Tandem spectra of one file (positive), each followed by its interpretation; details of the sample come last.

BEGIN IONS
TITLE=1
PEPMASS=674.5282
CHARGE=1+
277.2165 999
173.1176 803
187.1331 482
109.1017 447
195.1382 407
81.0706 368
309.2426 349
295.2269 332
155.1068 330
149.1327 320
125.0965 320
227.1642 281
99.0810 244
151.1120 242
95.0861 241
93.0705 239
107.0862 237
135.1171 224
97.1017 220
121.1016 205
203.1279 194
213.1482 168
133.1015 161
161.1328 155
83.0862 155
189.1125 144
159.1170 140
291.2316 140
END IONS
Small ions: 161.1328 C12H17+, 159.1170 C12H15+, 151.1120 C10H15O+, 149.1327 C11H17+, 135.1171 C10H15+, 133.1015 C10H13+, 125.0965 C8H13O+, 121.1016 C9H13+, 109.1017 C8H13+, 107.0862 C8H11+, 99.0810 C6H11O+, 97.1017 C7H13+, 95.0861 C7H11+, 93.0705 C7H9+, 83.0862 C6H11+, 81.0706 C6H9+. Ranked ion formulas (unconfirmed): C41H73NO4P+, score 0.26. Eluted at 574 s.

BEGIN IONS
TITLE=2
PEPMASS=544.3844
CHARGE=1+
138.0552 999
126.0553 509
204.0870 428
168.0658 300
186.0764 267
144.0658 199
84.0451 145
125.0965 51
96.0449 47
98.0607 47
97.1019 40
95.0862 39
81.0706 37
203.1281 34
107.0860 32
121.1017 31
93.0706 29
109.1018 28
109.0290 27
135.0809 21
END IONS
Small ions: 144.0658 C6H10NO3+, 138.0552 C7H8NO2+, 126.0553 C6H8NO2+, 125.0965 C8H13O+, 84.0451 C4H6NO+. Eluted at 590 s.

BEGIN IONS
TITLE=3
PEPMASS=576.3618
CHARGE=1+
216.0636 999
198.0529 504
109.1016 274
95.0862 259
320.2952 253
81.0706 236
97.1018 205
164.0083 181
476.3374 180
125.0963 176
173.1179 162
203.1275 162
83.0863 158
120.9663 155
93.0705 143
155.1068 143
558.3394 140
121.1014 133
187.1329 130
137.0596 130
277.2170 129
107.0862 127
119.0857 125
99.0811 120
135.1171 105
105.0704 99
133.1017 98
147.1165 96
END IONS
Small ions: 173.1179 C9H17O3+, 147.1165 C11H15+, 135.1171 C10H15+, 133.1017 C10H13+, 125.0963 C8H13O+, 121.1014 C9H13+, 119.0857 C9H11+, 109.1016 C8H13+, 107.0862 C8H11+, 105.0704 C8H9+, 99.0811 C6H11O+, 97.1018 C7H13+, 95.0862 C7H11+, 93.0705 C7H9+, 83.0863 C6H11+, 81.0706 C6H9+. Eluted at 576 s.

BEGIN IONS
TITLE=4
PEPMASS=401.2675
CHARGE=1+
151.0756 999 C9H11O2+
191.1069 706 C12H15O2+
205.1226 282 C13H17O2+
177.0912 149 C11H13O2+
95.0861 72 C7H11+
149.0963 69 C10H13O+
401.2700 55 C25H37O4+ (precursor)
383.2578 48 C25H35O3+ loss of H2O
81.0706 47 C6H9+
109.1017 41 C8H13+
135.1171 40 C10H15+
263.2006 39
149.1326 39
121.1016 34
107.0861 34
203.1071 33
123.1173 31
195.1381 28
365.2480 26
165.0913 26
123.0807 25
219.1382 25
147.1172 23
177.1267 23
93.0704 22
189.0911 21
217.1225 21
END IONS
[M+H]+ of C25H36O4; best candidate, uncertain: 11'-carboxy-gamma-tocotrienol, CC(=CCCC1(C)CCc2cc(O)c(C)c(C)c2O1)CCC=C(C)CCC(=O)O. Likely class: Prenol lipids. Eluted at 582 s.
Ranked candidates for C25H36O4 [M+H]+: 11'-carboxy-gamma-tocotrienol, CC(=CCCC1(C)CCc2cc(O)c(C)c(C)c2O1)CCC=C(C)CCC(=O)O (0.58); not listed (0.42)

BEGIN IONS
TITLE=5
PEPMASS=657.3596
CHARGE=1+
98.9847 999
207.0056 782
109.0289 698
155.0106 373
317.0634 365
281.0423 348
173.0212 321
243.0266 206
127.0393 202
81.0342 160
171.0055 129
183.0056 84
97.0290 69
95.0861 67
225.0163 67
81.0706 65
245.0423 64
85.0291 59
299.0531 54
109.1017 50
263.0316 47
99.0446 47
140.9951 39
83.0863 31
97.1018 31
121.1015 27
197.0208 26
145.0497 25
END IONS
Small ions: 127.0393 C6H7O3+, 109.0289 C6H5O2+, 97.0290 C5H5O2+, 95.0861 C7H11+, 85.0291 C4H5O2+, 81.0706 C6H9+, 81.0342 C5H5O+. Ranked ion formulas (unconfirmed): C35H54NaO10+, score 0.13. Eluted at 581 s.

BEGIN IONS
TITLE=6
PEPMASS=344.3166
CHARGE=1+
326.3055 999 C20H40NO2+ loss of H2O
266.2845 383 C18H36N+ loss of C2H6O3
81.0706 276 C6H9+
95.0861 275 C7H11+
284.2950 216 C18H38NO+ loss of C2H4O2
90.0556 181 C3H8NO2+
109.1017 138 C8H13+
308.2950 132 C20H38NO+ loss of 2 H2O
123.1172 128 C9H15+
83.0862 122 C6H11+
121.1016 108 C9H13+
97.1018 106 C7H13+
76.0401 97 C2H6NO2+
113.0966 96 C7H13O+
277.2165 89
295.2267 78
93.0705 71 C7H9+
183.1382 67 C11H19O2+
85.1019 66 C6H13+
193.1225 64
141.1277 59 C9H17O+
139.1120 58 C9H15O+
326.2710 57
107.0860 48 C8H11+
135.1171 46 C10H15+
254.2847 45 C17H36N+ loss of C3H6O3
79.0550 41 C6H7+
111.1173 41 C8H15+
END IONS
Likely the lipid Cer 20:0;O2 (C20H41NO3, [M+H]+). Eluted at 588 s.

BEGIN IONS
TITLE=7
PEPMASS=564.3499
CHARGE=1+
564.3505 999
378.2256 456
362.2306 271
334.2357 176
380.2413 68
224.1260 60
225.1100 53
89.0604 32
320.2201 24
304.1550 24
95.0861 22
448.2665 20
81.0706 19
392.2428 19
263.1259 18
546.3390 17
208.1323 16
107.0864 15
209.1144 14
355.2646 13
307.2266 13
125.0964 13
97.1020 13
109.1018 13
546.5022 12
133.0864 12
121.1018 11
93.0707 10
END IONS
Small ions: 89.0604 C4H9O2+. Ranked ion formulas (unconfirmed): C29H51NNaO8+, score 0.12. Eluted at 584 s.

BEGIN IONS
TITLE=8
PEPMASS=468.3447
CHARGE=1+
75.0448 999 C3H7O2+
425.3031 817 C21H46O6P+ loss of C2H5N
98.9848 662 H4O4P+
296.3225 620
327.3261 430 C21H43O2+
450.3263 423
85.1018 386 C6H13+
314.3327 355
155.0105 338 C3H8O5P+
294.3162 330 C20H40N+
95.0861 235 C7H11+
97.1017 230 C7H13+
173.0214 224 C3H10O6P+
295.3189 211
142.0266 206 C2H9NO4P+
83.0863 179 C6H11+
81.0706 162 C6H9+
312.3262 144 C20H42NO+
174.1492 133 C9H20NO2+
156.1383 132 C9H18NO+
93.0704 127 C7H9+
111.1174 122 C8H15+
89.0605 119
313.3301 116
109.1017 114 C8H13+
135.1171 112 C10H15+
124.0158 103 C2H7NO3P+
121.1015 99 C9H13+
END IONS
A weak lead: LPE O-18:0, C23H50NO6P, [M+H]+. Eluted at 585 s.

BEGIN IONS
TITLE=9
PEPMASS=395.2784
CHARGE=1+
395.2784 999 C21H40NaO5+ (precursor)
105.0705 386 C8H9+
81.0706 71 C6H9+
95.0861 60 C7H11+
145.1014 53 C11H13+
363.3088 50
335.2202 43 C18H32NaO4+ loss of C3H8O
147.1172 41 C11H15+
109.1016 41 C8H13+
133.1014 39 C10H13+
159.1170 38 C12H15+
169.0263 33
83.0862 33 C6H11+
97.1019 32 C7H13+
93.0706 30 C7H9+
107.0860 30 C8H11+
121.1015 29 C9H13+
335.2577 27 C19H36NaO3+ loss of C2H4O2
135.1170 27 C10H15+
131.0861 25 C10H11+
119.0862 22 C9H11+
173.1332 22 C13H17+
113.0003 21
161.1325 19 C12H17+
79.0552 17 C6H7+
123.1175 17 C9H15+
149.1332 17 C11H17+
111.1176 17 C8H15+
END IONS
Likely formula C21H40O5 ([M+Na]+, ion C21H40NaO5+). Eluted at 588 s.

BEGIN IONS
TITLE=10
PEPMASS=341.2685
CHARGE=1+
277.2164 999 C18H29O2+ loss of C2H8O2
323.2735 596
121.1015 570 C9H13+
135.1170 462 C10H15+
81.0706 266 C6H9+
95.0861 252 C7H11+
93.0705 248 C7H9+
107.0860 236 C8H11+
309.2422 191 C19H33O3+ loss of CH4O
149.1327 180 C11H17+
147.1170 159 C11H15+
109.1016 156 C8H13+
133.1014 153 C10H13+
259.2059 152 C18H27O+ loss of C2H10O3
241.1953 146 C18H25+
159.1170 142 C12H15+
161.1326 129 C12H17+
213.1639 118
79.0549 113 C6H7+
145.1014 108 C11H13+
119.0859 106 C9H11+
83.0862 105 C6H11+
151.1119 98 C10H15O+
105.0703 83 C8H9+
85.0654 83 C5H9O+
97.1017 80 C7H13+
175.1484 79 C13H19+
91.0548 77 C7H7+
END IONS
Likely formula C20H36O4 ([M+H]+, ion C20H37O4+). Eluted at 578 s.
Ranked candidates for C20H36O4 [M+H]+: dimethyl (E)-octadec-9-enedioate, COC(=O)CCCCCCCC=CCCCCCCCC(=O)OC (0.34); not listed (0.66)

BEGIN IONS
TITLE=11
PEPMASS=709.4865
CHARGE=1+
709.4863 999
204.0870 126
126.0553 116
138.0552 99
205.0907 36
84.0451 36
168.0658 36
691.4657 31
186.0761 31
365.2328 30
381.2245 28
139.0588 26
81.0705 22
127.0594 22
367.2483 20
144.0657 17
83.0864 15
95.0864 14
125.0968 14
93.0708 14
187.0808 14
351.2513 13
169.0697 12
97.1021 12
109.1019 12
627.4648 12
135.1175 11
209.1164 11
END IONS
Small ions: 144.0657 C6H10NO3+, 138.0552 C7H8NO2+, 135.1175 C10H15+, 126.0553 C6H8NO2+, 125.0968 C8H13O+, 109.1019 C8H13+, 97.1021 C7H13+, 95.0864 C7H11+, 93.0708 C7H9+, 84.0451 C4H6NO+, 83.0864 C6H11+, 81.0705 C6H9+. Eluted at 590 s.

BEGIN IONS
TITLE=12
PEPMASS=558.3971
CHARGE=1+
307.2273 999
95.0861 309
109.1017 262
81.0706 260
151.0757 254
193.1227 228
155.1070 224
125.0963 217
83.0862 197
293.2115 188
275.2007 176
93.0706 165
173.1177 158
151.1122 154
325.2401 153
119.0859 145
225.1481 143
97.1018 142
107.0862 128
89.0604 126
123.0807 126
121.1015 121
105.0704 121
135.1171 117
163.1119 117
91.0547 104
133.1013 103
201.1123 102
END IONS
Small ions: 173.1177 C9H17O3+, 155.1070 C9H15O2+, 151.1122 C10H15O+, 135.1171 C10H15+, 133.1013 C10H13+, 125.0963 C8H13O+, 123.0807 C8H11O+, 121.1015 C9H13+, 119.0859 C9H11+, 109.1017 C8H13+, 107.0862 C8H11+, 105.0704 C8H9+, 97.1018 C7H13+, 95.0861 C7H11+, 93.0706 C7H9+, 91.0547 C7H7+, 89.0604 C4H9O2+, 83.0862 C6H11+, 81.0706 C6H9+. Ranked ion formulas (unconfirmed): C37H52NO3+, score 0.12; C34H56NO3S+, score 0.09. Eluted at 590 s.

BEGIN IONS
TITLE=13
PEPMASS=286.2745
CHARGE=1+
76.0765 999 C3H10NO+
286.2745 754 C17H36NO2+ (precursor)
269.2478 482 C17H33O2+ loss of NH3
95.0862 167 C7H11+
268.2639 152 C17H34NO+ loss of H2O
81.0706 130 C6H9+
109.1017 95 C8H13+
85.1019 91 C6H13+
83.0863 73 C6H11+
97.1018 71 C7H13+
268.2996 45
123.1173 43 C9H15+
111.1174 40
137.1329 22
144.0894 22
END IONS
Tentatively N-(2-hydroxypropyl)tetradecanamide, CCCCCCCCCCCCCC(=O)NCC(C)O or a related isomer (C17H35NO2, [M+H]+). Eluted at 576 s.
Ranked candidates for C17H35NO2 [M+H]+: N-(2-hydroxypropyl)tetradecanamide, CCCCCCCCCCCCCC(=O)NCC(C)O (0.61); not listed (0.39)

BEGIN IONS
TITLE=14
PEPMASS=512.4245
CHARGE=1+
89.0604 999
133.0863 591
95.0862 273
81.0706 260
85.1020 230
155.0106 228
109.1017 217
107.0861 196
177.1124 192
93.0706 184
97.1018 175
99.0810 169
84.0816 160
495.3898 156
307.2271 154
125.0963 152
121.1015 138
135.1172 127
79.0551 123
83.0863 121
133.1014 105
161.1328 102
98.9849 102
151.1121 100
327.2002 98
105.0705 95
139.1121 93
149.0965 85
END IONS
Small ions: 161.1328 C12H17+, 151.1121 C10H15O+, 149.0965 C10H13O+, 139.1121 C9H15O+, 135.1172 C10H15+, 133.1014 C10H13+, 133.0863 C6H13O3+, 125.0963 C8H13O+, 121.1015 C9H13+, 109.1017 C8H13+, 107.0861 C8H11+, 105.0705 C8H9+, 99.0810 C6H11O+, 97.1018 C7H13+, 95.0862 C7H11+, 93.0706 C7H9+, 89.0604 C4H9O2+, 85.1020 C6H13+, 84.0816 C5H10N+, 83.0863 C6H11+, 81.0706 C6H9+, 79.0551 C6H7+. Eluted at 591 s.

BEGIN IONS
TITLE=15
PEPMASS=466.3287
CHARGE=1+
294.3157 999 C20H40N+
312.3263 465 C20H42NO+
357.2791 460
466.3299 287 C23H49NO6P+ (precursor)
448.3188 233 C23H47NO5P+ loss of H2O
84.0815 88 C5H10N+
155.0105 60 C3H8O5P+
392.2929 60 C20H43NO4P+ loss of C3H6O2
339.2686 49
95.0861 43 C7H11+
81.0706 39
215.1799 37
135.1170 31
321.2581 29
109.1017 28
149.1326 28
83.0862 28
221.1540 28
247.1695 27
161.1326 25
147.1171 24
275.2007 24
121.1015 23
107.0860 22
175.1484 21
98.9847 20
END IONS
Likely formula C23H48NO6P ([M+H]+, ion C23H49NO6P+). Likely class: Glycerophospholipids. Eluted at 587 s.

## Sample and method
Sample origin: Mus musculus
Mass spectrometer: Q Exactive
Study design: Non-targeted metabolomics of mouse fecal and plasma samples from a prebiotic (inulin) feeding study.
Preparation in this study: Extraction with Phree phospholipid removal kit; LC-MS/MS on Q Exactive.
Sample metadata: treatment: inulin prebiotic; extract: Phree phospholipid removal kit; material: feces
Data set: Plasma and Fecal Samples
Keywords: metabolomics, plasma
Repository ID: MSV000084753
